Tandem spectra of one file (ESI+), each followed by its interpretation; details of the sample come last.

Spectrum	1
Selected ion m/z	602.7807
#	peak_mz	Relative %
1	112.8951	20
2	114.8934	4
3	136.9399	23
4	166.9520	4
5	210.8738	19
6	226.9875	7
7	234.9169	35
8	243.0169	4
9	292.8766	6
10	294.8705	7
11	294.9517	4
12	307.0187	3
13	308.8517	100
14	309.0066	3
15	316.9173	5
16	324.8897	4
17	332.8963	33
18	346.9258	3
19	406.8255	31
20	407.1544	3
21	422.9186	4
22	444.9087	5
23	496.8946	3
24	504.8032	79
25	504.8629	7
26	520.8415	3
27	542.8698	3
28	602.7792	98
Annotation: Reads as inorganic or metal-containing ion. (p = 0.80). Eluted at 0.4 min.

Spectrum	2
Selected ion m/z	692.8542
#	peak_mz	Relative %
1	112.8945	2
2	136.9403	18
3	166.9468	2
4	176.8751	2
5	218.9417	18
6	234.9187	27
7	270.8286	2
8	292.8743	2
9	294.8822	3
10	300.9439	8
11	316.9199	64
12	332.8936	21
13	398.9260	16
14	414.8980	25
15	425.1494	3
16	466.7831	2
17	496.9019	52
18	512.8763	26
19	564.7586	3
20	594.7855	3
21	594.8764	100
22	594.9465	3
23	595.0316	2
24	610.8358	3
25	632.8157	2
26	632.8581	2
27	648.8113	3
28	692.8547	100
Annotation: Reads as inorganic or metal-containing ion. (p = 0.80). Eluted at 0.4 min.

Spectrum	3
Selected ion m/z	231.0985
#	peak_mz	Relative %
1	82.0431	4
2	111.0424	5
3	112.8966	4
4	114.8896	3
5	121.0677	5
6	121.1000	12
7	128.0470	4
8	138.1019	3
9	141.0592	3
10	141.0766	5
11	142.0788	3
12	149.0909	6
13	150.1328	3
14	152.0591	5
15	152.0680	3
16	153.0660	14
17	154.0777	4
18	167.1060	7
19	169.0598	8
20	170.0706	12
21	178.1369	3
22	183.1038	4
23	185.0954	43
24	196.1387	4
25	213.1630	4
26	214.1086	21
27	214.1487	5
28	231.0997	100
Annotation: Small ions: 138.1019 C7H12N3+. Eluted at 0.5 min.

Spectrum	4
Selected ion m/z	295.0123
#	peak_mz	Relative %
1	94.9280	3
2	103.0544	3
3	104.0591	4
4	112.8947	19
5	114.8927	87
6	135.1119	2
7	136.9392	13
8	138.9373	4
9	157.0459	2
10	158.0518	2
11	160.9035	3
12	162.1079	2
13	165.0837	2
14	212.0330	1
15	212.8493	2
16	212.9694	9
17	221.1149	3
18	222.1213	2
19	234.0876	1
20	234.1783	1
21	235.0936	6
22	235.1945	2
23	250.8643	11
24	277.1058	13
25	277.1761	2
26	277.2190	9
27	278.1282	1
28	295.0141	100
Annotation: Reads as inorganic or metal-containing ion. (p = 0.80). Eluted at 0.5 min.

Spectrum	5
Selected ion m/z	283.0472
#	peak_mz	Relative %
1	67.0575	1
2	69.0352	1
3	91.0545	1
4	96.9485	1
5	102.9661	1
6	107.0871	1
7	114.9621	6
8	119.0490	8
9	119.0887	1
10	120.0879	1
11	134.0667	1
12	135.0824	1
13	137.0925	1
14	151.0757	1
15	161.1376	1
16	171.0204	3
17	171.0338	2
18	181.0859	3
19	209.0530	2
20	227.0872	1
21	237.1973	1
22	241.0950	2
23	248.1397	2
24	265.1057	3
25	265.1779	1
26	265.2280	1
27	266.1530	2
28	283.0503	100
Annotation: Small ions: 91.0545 C7H7+. Eluted at 0.5 min.

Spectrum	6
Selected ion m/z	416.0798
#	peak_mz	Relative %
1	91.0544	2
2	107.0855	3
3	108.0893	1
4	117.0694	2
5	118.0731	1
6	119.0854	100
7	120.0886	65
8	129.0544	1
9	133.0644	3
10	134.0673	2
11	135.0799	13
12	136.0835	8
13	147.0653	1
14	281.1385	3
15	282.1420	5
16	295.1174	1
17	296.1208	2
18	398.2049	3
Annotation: Small ions: 119.0854 C9H11+. Ranked ion formulas (unconfirmed): C12H22N3O9S2+, score 0.09. Eluted at 0.7 min.

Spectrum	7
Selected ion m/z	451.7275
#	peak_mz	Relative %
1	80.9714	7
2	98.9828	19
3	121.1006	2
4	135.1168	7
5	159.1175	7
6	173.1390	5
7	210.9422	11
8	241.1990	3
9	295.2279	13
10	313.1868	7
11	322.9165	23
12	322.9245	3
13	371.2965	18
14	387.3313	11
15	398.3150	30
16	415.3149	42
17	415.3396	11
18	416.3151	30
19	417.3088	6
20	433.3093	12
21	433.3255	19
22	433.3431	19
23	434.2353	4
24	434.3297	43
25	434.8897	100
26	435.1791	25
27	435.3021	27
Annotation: Small ions: 159.1175 C12H15+, 135.1168 C10H15+. Eluted at 0.7 min.

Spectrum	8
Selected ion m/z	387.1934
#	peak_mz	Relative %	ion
1	57.0715	1
2	83.0494	3
3	105.0698	4	C8H9+
4	133.0626	1
5	175.0148	25
6	201.1255	1
7	227.0491	2
8	228.0495	1
9	231.0780	5
10	257.0509	2
11	258.0613	1
12	275.0657	8	C13H11N2O5+
13	313.1215	8
14	314.1237	23	C17H18N2O4+•
15	327.0760	1
16	327.0905	1
17	331.1304	78	C17H19N2O5+
18	369.1997	2
19	370.1859	37	C21H26N2O4+•
20	387.1931	100	C21H27N2O5+ precursor
Annotation: Ion formula probably C21H27N2O5+. This scan alone may not settle the call. (p = 0.59). Eluted at 0.8 min.

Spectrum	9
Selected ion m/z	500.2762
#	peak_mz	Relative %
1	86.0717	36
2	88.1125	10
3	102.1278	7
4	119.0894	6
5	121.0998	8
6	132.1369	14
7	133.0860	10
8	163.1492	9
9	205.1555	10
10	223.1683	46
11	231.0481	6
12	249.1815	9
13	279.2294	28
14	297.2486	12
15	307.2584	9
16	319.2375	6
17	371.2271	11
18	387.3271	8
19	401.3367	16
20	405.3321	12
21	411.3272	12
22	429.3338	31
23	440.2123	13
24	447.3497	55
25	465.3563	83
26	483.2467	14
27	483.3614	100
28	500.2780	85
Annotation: Neutral losses: NH3 to 483.2467. Small ions: 163.1492 C12H19+, 102.1278 C6H16N+, 88.1125 C5H14N+. Eluted at 0.8 min.

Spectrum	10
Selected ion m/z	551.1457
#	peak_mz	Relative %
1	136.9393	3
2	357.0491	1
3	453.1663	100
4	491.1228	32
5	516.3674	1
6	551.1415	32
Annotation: Neutral losses: C2H4O2 to 491.1228, H3PO4 to 453.1663. Eluted at 0.8 min.

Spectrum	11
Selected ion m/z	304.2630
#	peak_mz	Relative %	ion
1	58.0648	3
2	86.0989	2
3	91.0554	9
4	111.1195	1
5	113.0588	3
6	119.0888	1
7	121.0986	2
8	128.0708	1
9	133.1024	2
10	181.1605	2
11	191.1740	1
12	203.1412	12
13	212.2375	9	C14H30N+
14	219.1739	100	C15H23O+
15	244.1239	2
16	251.2378	1
17	255.1575	1
18	262.1385	1
19	262.9805	1
20	269.1607	2
21	269.1926	2
22	269.2128	2
23	269.2519	3
24	287.1785	1
25	287.2027	2
26	287.2190	2
27	287.2427	2
28	304.2667	38	C20H34NO+ precursor
Annotation: Ion formula probably C20H34NO+. This spectrum alone may not be enough to confirm it. (p = 0.81). Eluted at 0.8 min.

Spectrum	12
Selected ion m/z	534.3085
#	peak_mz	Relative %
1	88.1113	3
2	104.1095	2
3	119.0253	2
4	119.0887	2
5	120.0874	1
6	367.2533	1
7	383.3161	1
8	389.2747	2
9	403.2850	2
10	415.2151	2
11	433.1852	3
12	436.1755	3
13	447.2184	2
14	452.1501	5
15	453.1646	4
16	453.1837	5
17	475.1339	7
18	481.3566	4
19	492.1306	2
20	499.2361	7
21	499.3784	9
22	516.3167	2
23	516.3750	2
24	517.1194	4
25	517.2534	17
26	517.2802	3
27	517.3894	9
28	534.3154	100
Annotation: Neutral losses: NH3 to 517.2802. Small ions: 88.1113 C5H14N+. Eluted at 0.9 min.

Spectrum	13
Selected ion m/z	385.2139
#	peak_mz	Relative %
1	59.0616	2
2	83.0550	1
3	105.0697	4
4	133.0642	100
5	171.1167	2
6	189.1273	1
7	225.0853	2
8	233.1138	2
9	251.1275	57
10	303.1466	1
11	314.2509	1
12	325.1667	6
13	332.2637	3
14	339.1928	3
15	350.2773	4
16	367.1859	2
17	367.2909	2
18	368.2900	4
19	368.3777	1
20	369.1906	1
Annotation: Ranked ion formulas (unconfirmed): C22H29N2O4+, score 0.11. Eluted at 0.9 min.

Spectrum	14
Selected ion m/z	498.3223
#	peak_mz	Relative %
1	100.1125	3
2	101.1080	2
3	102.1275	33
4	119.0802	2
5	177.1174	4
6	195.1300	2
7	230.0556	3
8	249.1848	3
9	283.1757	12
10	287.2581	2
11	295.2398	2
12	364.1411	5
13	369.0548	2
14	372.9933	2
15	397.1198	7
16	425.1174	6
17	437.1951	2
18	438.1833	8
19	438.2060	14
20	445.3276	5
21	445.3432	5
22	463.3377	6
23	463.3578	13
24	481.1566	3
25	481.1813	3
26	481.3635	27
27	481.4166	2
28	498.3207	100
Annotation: Small ions: 119.0802 C4H11N2O2+, 102.1275 C6H16N+, 101.1080 C5H13N2+, 100.1125 C6H14N+. Eluted at 0.9 min.

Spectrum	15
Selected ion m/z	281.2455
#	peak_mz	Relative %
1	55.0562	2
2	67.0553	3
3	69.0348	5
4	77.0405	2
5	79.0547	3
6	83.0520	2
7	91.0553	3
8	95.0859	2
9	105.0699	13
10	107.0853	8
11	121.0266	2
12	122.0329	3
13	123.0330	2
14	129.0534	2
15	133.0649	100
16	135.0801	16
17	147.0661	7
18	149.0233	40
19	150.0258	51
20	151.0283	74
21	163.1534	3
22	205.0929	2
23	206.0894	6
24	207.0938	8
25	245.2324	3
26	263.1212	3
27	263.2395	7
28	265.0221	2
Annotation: Small ions: 107.0853 C8H11+. Eluted at 0.9 min.

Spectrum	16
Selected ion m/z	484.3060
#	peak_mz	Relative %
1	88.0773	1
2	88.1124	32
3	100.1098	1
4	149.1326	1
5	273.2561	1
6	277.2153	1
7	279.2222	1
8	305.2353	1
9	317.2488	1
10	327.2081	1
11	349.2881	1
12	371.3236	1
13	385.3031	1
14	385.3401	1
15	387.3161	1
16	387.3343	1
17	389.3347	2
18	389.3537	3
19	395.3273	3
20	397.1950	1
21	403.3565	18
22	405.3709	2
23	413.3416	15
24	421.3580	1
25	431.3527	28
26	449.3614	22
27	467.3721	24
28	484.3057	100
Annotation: Ion formula probably C22H47NO8P+. This spectrum alone may not be enough to confirm it. Eluted at 0.9 min.

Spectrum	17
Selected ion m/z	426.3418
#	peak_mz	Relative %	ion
1	57.0710	1
2	88.1132	10
3	89.0607	8	C4H9O2+
4	119.0849	3
5	133.0852	7	C6H13O3+
6	159.1129	1
7	171.1757	1
8	177.1122	3	C8H17O4+
9	195.1152	1
10	215.2011	3	C13H27O2+
11	259.2245	1
12	283.1761	13	C12H27O7+
13	313.1367	2
14	313.1540	3
15	363.3133	2
16	365.2838	3
17	373.1732	1
18	373.2755	1
19	390.3421	9
20	390.3626	3
21	391.2855	2
22	391.3085	1
23	408.3418	2
24	408.3601	3
25	409.1693	5
26	409.1849	5
27	409.3174	71	C21H45O7+
28	426.3420	100	C21H48NO7+ precursor
Annotation: C21H48NO7+; most likely C21H44O7 as [M+NH4]+. No structure assigned. Class: Organooxygen compounds. (p = 0.87). Eluted at 1.0 min.
Ranked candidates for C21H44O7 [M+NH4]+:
- CCCCCCCCCOCCOCCOCCOCCOCCOCCO, p=45%
- something else, p=55%

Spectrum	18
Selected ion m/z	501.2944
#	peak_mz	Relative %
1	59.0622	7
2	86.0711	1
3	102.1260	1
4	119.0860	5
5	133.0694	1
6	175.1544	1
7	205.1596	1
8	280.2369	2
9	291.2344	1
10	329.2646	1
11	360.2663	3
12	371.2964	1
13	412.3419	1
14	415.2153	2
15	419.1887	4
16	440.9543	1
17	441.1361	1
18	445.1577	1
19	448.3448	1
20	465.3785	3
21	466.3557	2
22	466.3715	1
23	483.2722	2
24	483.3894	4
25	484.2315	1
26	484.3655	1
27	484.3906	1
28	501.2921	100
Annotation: Small ions: 119.0860 C9H11+. Eluted at 1.0 min.

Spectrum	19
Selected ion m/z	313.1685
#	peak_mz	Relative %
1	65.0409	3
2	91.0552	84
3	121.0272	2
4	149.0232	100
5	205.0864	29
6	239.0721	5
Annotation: Small ions: 91.0552 C7H7+. Ranked ion formulas (unconfirmed): C15H26N2O3P+, score 0.23. Eluted at 1.1 min.

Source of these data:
Study design: Plasma from patients in an intensive weight management clinic was profiled by untargeted metabolomics. Patients differed in glycemic status (normoglycemic, pre-diabetic, diabetic) and in the presence of neuropathy. The design supports comparing these groups.
Method: reversed-phase LC-MS QTOF positive mode
Run type: pooled QC
Study: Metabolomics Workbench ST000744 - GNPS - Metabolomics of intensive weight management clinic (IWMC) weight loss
Keywords: Metabolomics Workbench, ST000744, MS analysis
MassIVE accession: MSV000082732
